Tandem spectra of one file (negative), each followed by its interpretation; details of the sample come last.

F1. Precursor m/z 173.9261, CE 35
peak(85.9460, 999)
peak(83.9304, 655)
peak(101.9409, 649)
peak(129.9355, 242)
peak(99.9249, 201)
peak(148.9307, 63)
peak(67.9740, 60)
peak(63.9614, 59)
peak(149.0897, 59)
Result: Likely inorganic or metal-containing ion. (p = 0.80). RT = 8.2 min

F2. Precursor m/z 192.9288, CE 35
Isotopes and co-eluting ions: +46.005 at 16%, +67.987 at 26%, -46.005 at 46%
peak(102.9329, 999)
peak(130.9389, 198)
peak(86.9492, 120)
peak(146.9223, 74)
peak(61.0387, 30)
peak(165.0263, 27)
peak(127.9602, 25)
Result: Likely inorganic or metal-containing ion. (p = 0.80). RT = 8.2 min

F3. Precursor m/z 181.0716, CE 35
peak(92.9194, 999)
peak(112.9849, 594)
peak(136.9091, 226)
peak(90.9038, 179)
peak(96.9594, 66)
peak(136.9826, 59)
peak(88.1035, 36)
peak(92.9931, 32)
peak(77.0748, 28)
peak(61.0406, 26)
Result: Best ion formula, uncertain: C6H13O6-. This scan alone may not settle the call. Some main peaks are unassigned, so the spectrum may be mixed. The spectrum may be mixed. RT = 8.2 min

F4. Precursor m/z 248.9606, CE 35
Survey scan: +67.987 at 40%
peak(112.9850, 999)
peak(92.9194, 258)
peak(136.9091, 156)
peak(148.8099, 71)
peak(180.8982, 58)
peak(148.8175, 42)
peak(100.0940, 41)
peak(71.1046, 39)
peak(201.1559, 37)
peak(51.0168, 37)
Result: Likely inorganic or metal-containing ion. This scan alone may not settle the call. (p = 0.78). RT = 8.2 min

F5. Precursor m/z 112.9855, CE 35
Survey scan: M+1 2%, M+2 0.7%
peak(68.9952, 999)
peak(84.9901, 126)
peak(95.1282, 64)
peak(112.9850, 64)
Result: [M-H]- of C2HF3O2; best candidate, uncertain: Trifluoroacetic acid, O=C(O)C(F)(F)F. Likely class: Carboxylic acids and derivatives. (p = 0.51). RT = 8.2 min.
Ranked candidates for C2HF3O2 [M-H]-: Trifluoroacetic acid, O=C(O)C(F)(F)F (51%) | 2,2-difluoro-2-hydroxyacetyl fluoride, O=C(F)C(O)(F)F (17%) | not listed (32%)
Fragment ions: 68.9952 CF3- (loss of CO2) | 84.9901 CF3O- (loss of CO) | 112.9850 C2F3O2- (precursor)

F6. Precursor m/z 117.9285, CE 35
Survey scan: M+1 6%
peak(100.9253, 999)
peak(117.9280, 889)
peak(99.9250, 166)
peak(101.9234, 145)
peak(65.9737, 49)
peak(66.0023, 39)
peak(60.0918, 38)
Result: Likely inorganic or metal-containing ion. This scan alone may not settle the call. (p = 0.78). RT = 8.2 min

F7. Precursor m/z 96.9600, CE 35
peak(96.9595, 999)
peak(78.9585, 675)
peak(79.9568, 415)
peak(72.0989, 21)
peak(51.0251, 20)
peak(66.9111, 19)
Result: Likely inorganic or metal-containing ion. (p = 0.65). RT = 8.2 min

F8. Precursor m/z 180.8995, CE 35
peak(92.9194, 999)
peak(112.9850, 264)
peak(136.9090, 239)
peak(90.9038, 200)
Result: Likely inorganic or metal-containing ion. (p = 0.80) The spectrum may be mixed. RT = 8.2 min

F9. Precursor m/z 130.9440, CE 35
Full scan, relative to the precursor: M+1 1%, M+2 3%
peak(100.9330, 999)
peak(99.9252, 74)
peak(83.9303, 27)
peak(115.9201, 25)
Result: Likely inorganic or metal-containing ion. (p = 0.80). RT = 8.2 min

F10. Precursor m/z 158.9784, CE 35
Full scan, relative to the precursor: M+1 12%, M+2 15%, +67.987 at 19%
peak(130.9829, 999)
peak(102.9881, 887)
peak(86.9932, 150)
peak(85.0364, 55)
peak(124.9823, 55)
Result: Reads as magnesium adduct ion (MgC3H3O6-). (p = 0.86). RT = 8.2 min

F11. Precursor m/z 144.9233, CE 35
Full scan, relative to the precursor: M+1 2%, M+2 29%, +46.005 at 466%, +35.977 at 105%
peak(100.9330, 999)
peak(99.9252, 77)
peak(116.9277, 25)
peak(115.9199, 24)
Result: Likely inorganic or metal-containing ion. (p = 0.80). RT = 8.2 min

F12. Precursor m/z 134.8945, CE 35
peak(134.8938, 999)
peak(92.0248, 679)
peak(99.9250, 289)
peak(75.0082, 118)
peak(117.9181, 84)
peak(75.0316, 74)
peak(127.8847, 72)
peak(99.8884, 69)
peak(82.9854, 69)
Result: Likely inorganic or metal-containing ion. This scan alone may not settle the call. (p = 0.78) The spectrum may be mixed. RT = 8.2 min

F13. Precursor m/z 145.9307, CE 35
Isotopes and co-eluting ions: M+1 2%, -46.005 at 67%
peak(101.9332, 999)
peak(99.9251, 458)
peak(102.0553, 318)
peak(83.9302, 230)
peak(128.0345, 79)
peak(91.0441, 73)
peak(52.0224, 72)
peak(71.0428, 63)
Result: Likely inorganic or metal-containing ion. (p = 0.80). RT = 8.2 min

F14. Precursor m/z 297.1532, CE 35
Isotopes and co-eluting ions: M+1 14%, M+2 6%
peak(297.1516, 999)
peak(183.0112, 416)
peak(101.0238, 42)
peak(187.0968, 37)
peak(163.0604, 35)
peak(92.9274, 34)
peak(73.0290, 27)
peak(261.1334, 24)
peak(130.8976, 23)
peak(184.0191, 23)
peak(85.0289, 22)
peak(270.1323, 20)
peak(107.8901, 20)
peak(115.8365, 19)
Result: Ion C16H25O3S-, likely [M-H]- of C16H26O3S; structure open. Likely class: Benzene and substituted derivatives. This scan alone may not settle the call. (p = 0.93). RT = 8.2 min.
Ranked candidates for C16H26O3S [M-H]-: 4-decan-3-ylbenzenesulfonic acid, CCCCCCCC(CC)c1ccc(S(=O)(=O)O)cc1 (17%) | 4-decan-2-ylbenzenesulfonic acid, CCCCCCCCC(C)c1ccc(S(=O)(=O)O)cc1 (6%) | 4-decylbenzenesulfonic acid, CCCCCCCCCCc1ccc(S(=O)(=O)O)cc1 (4%) | 4-decan-5-ylbenzenesulfonic acid, CCCCCC(CCCC)c1ccc(S(=O)(=O)O)cc1 (4%) | C10-LAS, CCCCCCC(CCC)c1ccc(S(=O)(=O)O)cc1 (3%) | not listed (66%)
Fragment ions: 73.0290 C3H5O2- | 85.0289 C4H5O2- | 101.0238 C4H5O3- (loss of C12H20S) | 183.0112 C8H7O3S- (loss of C8H18) | 297.1516 C16H25O3S- (precursor)

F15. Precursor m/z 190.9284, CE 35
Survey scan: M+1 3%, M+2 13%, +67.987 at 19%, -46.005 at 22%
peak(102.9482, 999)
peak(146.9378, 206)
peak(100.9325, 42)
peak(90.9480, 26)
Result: Likely inorganic or metal-containing ion. (p = 0.80). RT = 8.2 min

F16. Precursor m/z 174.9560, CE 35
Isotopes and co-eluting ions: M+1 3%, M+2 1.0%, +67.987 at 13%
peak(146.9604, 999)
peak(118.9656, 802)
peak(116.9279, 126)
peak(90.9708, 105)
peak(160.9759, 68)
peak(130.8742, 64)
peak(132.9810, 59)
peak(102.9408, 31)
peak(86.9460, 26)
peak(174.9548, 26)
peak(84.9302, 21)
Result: Reads as calcium adduct ion (CaC3H3O6-). (p = 0.89). RT = 8.2 min

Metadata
Species: Homo sapiens
Mass spectrometer: Thermo Fusion Tribrid Orbitrap
Run details: clinical group: ulcerative colitis; treatment: before FMT-AID; material: colon biopsy; sample source: Biopsy; factor: Pre-FMT; chromatography: Reversed phase; ACQUITY UPLC CSH C18 (100 x 1 mm, 1.7 um)
Study: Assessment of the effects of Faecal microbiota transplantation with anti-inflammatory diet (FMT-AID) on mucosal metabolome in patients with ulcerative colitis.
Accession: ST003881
